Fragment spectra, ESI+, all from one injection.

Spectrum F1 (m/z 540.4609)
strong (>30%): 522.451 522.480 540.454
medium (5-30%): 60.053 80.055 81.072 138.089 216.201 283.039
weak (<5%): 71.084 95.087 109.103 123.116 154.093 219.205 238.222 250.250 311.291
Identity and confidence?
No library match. Formula: undetermined. Mass differences fit H2O to 522.451. Small ions: 109.103 C8H13+, 95.087 C7H11+, 71.084 C5H11+. Retention 10.4 min.

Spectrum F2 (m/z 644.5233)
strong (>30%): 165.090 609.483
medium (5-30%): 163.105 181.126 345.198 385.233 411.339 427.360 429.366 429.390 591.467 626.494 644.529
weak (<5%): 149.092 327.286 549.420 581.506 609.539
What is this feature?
Fragments: 609.483 C40H65O4+, 427.360 C29H47O2+, 165.090 C10H13O2+. C40H70NO5+; most likely C40H66O5 as [M+NH4]+. No structure assigned. Likely class: Prenol lipids. Retention 10.2 min.

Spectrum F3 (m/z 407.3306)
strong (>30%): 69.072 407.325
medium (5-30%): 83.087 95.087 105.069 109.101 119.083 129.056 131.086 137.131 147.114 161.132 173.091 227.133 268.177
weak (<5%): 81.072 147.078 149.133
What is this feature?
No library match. Formula: undetermined. Small ions: 109.101 C8H13+, 95.087 C7H11+, 83.087 C6H11+. Retention 10.2 min.

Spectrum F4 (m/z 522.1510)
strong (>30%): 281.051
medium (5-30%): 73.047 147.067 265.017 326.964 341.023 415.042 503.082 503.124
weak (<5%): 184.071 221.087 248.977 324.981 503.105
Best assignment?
Reads as siloxane background ion. Retention 10.3 min.

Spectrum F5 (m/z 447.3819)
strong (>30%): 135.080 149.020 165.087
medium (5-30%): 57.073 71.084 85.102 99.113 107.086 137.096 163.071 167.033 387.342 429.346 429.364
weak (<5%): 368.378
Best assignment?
Best ion formula, uncertain: C29H51O3+. This scan alone may not settle the call. Much of the strong signal is not assigned to this ion. Retention 10.4 min.

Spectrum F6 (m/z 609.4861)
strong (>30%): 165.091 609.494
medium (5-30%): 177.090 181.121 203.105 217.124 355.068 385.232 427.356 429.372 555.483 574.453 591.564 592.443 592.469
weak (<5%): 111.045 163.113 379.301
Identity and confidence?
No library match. Formula candidates: C35H65N2O6+, score 0.18. Retention 10.2 min.

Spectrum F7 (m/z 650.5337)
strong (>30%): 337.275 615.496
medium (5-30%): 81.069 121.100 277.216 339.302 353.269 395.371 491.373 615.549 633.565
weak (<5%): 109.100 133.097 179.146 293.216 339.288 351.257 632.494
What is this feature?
Assigned ions: 615.496 C39H67O5+, 353.269 C21H37O4+, 337.275 C21H37O3+. Best ion formula, uncertain: C39H72NO6+. Retention 10.1 min.

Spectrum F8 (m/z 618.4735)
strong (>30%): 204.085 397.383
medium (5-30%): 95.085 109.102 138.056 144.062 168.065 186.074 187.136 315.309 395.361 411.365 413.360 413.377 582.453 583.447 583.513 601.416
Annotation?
Peaks explained: 582.453 C37H60NO4+, 413.377 C29H49O+, 397.383 C29H49+, 168.065 C8H10NO3+, 138.056 C7H8NO2+, 109.102 C8H13+. Best ion formula, uncertain: C37H64NO6+. Retention 10.1 min.

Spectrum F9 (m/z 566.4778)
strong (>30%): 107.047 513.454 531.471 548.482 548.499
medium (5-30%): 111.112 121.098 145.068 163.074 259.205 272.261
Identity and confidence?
Best ion formula, uncertain: C34H64NO5+. This scan alone may not settle the call. Retention 10.4 min.

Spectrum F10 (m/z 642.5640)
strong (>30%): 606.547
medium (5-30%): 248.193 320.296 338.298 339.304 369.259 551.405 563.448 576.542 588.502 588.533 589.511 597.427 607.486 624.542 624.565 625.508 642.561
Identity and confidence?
Main product ions: 606.547 C38H72NO4+, 588.533 C38H70NO3+, 339.304 C25H39+, 320.296 C21H38NO+. Best ion formula, uncertain: C38H76NO6+. Retention 10.3 min.

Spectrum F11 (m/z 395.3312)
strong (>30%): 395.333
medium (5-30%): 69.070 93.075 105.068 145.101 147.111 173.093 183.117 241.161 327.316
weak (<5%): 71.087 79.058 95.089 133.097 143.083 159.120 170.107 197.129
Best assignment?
Best ion formula, uncertain: C28H43O+. Retention 10.2 min.

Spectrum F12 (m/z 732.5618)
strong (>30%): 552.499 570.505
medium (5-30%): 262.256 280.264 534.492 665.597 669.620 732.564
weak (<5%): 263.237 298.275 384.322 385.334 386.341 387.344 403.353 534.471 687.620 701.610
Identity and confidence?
Fragments: 570.505 C34H68NO5+, 552.499 C34H66NO4+, 534.492 C34H64NO3+, 387.344 C23H47O4+, 280.264 C18H34NO+, 262.256 C18H32N+. A weak lead: HexCer 34:1;O4, C40H77NO10, [M+H]+. Retention 10.4 min.

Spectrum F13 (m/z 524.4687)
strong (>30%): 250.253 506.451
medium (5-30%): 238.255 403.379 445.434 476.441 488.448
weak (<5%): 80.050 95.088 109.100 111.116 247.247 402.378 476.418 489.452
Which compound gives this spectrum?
Main product ions: 488.448 C32H58NO2+, 403.379 C24H51O4+, 250.253 C17H32N+, 238.255 C16H32N+, 80.050 C5H6N+. A weak lead: Cer 32:2;O3, C32H61NO4, [M+H]+. Retention 10.2 min.

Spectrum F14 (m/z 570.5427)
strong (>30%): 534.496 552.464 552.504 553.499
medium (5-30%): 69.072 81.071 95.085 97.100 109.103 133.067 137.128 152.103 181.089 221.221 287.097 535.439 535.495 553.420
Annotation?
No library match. Formula: undetermined. Small ions: 97.100 C7H13+, 81.071 C6H9+, 69.072 C5H9+. Retention 10.3 min.

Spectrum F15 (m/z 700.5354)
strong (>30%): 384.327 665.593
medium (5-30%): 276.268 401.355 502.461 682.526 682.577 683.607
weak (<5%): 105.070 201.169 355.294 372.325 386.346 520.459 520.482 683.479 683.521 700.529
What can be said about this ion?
Peaks explained: 682.526 C39H72NO8+, 520.459 C29H62NO6+, 502.461 C33H60NO2+, 384.327 C26H42NO+, 276.268 C19H34N+. Best ion formula, uncertain: C39H74NO9+. Much of the strong signal is not assigned to this ion. Retention 10.3 min.

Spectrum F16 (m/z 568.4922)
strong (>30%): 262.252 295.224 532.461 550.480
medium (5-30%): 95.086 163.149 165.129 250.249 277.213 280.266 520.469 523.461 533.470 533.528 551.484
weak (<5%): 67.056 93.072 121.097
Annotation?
Assigned ions: 550.480 C34H64NO4+, 520.469 C33H62NO3+, 262.252 C18H32N+. A weak lead: Cer 34:2;O4, C34H65NO5, [M+H]+. Retention 10.4 min.

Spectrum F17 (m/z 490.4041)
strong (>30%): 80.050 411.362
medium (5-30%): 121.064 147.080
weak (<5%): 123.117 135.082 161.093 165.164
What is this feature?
Peaks explained: 411.362 C29H47O+, 147.080 C10H11O+, 121.064 C8H9O+, 80.050 C5H6N+. Best ion formula, uncertain: C34H52NO+. Retention 10.4 min.

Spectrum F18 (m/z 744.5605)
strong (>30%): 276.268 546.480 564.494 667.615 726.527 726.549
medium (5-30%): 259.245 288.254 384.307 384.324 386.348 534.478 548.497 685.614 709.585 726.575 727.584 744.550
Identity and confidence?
Probably HexCer 35:2;O4, C41H77NO10, as [M+H]+. Retention 10.3 min.

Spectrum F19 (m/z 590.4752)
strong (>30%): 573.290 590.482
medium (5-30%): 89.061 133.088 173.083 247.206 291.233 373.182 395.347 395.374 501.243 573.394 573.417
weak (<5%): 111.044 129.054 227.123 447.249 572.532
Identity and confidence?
Best ion formula, uncertain: C34H65NNaO5+. This ion alone may not settle the call. Retention 10.4 min.

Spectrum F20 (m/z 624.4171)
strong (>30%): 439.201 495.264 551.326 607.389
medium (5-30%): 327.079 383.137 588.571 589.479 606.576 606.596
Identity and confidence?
Best ion formula, uncertain: C38H59NO4P+. This ion alone may not settle the call. Retention 10.4 min.

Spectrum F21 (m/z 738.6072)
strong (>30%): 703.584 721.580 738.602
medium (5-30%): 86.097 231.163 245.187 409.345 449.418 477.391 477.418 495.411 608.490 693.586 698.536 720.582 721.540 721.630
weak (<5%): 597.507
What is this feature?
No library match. Formula: undetermined. Mass differences fit NH3 to 721.580, CH3NO to 693.586. Small ions: 86.097 C5H12N+. Retention 10.2 min.

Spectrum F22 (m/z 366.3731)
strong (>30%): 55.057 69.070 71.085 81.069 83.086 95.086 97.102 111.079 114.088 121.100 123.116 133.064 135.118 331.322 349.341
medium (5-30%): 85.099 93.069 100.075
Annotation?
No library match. Formula: undetermined. Small ions: 97.102 C7H13+, 83.086 C6H11+, 69.070 C5H9+. Retention 10.2 min.

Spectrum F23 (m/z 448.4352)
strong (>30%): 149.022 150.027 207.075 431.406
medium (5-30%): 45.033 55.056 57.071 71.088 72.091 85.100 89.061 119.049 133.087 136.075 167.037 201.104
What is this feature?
Main product ions: 85.100 C6H13+, 57.071 C4H9+, 45.033 C2H5O+. C26H58NO4+; most likely C26H54O4 as [M+NH4]+. No structure assigned. Retention 10.1 min.

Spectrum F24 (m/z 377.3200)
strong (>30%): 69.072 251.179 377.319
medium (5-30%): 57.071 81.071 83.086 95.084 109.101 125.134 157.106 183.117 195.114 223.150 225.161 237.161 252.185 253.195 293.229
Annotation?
Assigned ions: 293.229 C22H29+, 253.195 C19H25+, 251.179 C19H23+, 95.084 C7H11+, 83.086 C6H11+, 81.071 C6H9+. C28H41+; most likely C28H44O2 as [M+H-2H2O]+. No structure assigned. Likely class: Steroids and steroid derivatives. Retention 10.2 min.
Ranked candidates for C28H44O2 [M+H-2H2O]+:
- 5,6-Epoxyergosterol, CC(C)C(C)C=CC(C)C1CCC2C3=CC4OC45CC(O)CCC5(C)C3CCC21C 10%
- CC(C)C(C)C=CC(C)C1CCC2C3=CCC4(O)CC(O)CCC4(C)C3=CCC21C (in silico) 4%
- CC(C)C(C)C=CC(C)C1CCC2C3=CC(O)C4=CC(O)CCC4(C)C3CCC21C (in silico) 4%
- other 82%

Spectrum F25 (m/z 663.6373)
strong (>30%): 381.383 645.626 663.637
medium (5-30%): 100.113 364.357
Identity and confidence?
Fragments: 645.626 C42H81N2O2+, 381.383 C24H49N2O+, 364.357 C24H46NO+, 100.113 C6H14N+. C42H83N2O3+; most likely C42H82N2O3 as [M+H]+. No structure assigned. Likely class: Fatty Acyls. Retention 10.1 min.
Ranked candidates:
- CCCCCCC(O)CCCCCCCCCCC(=O)NCCCCCCNC(=O)CCCCCCCCCCC(O)CCCCCC as [M+H-H2O]+ 6%
- CCCCCCCCC=CCCCCCCCC(=O)NCCCCCCNC(=O)CCCCCCCCCCC(O)CCCCCC as [M+H]+ (in silico) 6%
- other 88%

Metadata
Source given for the study: unidentified soil organisms
Mass spectrometer: TripleTOF 5600
Material: soil
Method: positive mode, TripleTOF 5600
Project: Nitrogen deposition soil samples
